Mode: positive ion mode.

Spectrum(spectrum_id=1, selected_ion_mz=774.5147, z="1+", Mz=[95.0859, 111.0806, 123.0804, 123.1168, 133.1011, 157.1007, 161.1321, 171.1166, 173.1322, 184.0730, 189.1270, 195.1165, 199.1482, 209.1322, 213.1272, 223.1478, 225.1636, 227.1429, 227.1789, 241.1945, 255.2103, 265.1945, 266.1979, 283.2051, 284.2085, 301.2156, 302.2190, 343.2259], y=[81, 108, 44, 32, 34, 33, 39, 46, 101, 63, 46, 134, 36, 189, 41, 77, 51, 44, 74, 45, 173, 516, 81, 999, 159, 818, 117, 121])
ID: Small ions: 173.1322 C13H17+, 111.0806 C7H11O+. No formula scored well. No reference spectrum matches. Eluted at 2820 s.

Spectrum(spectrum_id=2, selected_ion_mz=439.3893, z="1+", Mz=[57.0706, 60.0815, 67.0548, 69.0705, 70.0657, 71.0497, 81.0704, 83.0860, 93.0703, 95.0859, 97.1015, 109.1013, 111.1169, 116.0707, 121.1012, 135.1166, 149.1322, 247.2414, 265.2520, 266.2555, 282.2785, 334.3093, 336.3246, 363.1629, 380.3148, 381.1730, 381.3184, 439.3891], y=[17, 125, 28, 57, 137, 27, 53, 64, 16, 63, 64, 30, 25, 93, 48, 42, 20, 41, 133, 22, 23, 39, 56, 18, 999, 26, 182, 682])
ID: Small ions: 116.0707 C5H10NO2+, 97.1015 C7H13+, 95.0859 C7H11+. No formula scored well. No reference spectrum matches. Eluted at 2824 s.

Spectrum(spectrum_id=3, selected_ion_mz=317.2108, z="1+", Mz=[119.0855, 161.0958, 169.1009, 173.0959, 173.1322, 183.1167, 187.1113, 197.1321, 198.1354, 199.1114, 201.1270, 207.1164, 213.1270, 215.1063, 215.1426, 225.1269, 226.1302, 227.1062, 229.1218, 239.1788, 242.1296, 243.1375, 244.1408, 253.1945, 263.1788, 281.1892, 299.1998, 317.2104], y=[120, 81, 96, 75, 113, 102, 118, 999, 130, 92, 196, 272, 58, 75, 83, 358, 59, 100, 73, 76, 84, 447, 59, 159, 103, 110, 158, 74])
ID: Small ions: 173.1322 C13H17+, 169.1009 C13H13+, 119.0855 C9H11+. No formula scored well. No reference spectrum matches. Eluted at 2824 s.

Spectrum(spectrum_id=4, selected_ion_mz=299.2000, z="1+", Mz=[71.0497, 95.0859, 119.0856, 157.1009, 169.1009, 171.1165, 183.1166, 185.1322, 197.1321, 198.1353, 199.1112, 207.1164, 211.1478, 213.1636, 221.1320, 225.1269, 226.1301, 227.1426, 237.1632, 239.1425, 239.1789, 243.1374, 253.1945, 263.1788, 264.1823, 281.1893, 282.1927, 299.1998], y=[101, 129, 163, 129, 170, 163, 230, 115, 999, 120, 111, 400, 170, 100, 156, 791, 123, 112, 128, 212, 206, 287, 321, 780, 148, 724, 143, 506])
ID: Small ions: 171.1165 C13H15+, 169.1009 C13H13+, 157.1009 C12H13+, 119.0856 C9H11+, 95.0859 C7H11+. No formula scored well. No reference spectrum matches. Eluted at 2819 s.

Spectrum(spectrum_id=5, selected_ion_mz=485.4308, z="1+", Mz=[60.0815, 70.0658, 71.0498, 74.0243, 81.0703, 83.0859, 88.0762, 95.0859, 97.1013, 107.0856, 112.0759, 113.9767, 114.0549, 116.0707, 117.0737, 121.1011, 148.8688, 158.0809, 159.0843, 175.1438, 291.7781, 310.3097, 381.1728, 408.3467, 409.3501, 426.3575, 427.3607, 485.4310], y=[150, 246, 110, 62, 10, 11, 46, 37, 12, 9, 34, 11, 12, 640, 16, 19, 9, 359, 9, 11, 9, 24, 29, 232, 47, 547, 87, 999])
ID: Small ions: 158.0809 C7H12NO3+, 116.0707 C5H10NO2+, 112.0759 C6H10NO+, 95.0859 C7H11+. No formula scored well. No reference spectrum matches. Eluted at 2819 s.

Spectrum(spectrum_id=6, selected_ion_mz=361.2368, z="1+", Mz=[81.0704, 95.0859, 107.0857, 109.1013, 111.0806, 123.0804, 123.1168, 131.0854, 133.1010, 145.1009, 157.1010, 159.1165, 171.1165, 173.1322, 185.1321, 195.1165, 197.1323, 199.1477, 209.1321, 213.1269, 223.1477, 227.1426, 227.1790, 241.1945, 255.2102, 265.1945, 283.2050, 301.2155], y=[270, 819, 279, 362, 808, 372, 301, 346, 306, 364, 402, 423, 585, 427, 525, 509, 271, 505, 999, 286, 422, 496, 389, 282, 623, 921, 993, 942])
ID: Small ions: 173.1322 C13H17+, 171.1165 C13H15+, 159.1165 C12H15+, 157.1010 C12H13+, 145.1009 C11H13+, 133.1010 C10H13+, 131.0854 C10H11+, 123.1168 C9H15+, 123.0804 C8H11O+, 111.0806 C7H11O+, 109.1013 C8H13+, 107.0857 C8H11+, 95.0859 C7H11+. No formula scored well. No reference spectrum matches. Eluted at 2822 s.

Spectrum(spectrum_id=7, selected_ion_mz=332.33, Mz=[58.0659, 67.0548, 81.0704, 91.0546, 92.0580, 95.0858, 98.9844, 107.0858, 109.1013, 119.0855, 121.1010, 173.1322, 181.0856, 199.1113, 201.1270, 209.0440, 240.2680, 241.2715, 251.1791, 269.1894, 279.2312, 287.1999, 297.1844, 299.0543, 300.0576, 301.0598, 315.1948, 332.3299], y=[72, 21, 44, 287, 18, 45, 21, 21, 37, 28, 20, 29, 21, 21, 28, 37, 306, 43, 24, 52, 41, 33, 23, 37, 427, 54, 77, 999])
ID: Small ions: 119.0855 C9H11+, 109.1013 C8H13+, 95.0858 C7H11+, 91.0546 C7H7+. Often a marker: 91.0546 (benzyl or tropylium); isomers are possible. No formula scored well. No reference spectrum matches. Eluted at 2822 s.

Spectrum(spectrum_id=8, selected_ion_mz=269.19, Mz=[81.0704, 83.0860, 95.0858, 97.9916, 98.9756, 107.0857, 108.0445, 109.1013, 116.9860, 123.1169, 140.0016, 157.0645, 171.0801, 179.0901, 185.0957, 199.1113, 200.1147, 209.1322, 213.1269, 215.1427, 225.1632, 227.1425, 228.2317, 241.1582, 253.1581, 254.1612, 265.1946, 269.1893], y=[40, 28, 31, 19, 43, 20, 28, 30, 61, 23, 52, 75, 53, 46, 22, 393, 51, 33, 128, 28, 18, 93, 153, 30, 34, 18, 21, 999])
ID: Small ions: 123.1169 C9H15+, 109.1013 C8H13+, 95.0858 C7H11+. No formula scored well. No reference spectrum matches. Eluted at 2819 s.

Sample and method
Organism: Aspergillus wentii
Mass spectrometer: Q Exactive
Study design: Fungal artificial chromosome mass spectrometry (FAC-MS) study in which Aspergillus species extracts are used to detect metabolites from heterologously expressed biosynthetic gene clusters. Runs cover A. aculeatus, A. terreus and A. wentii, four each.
Study: FAC-MS A terreus
Tags: FAC-MS
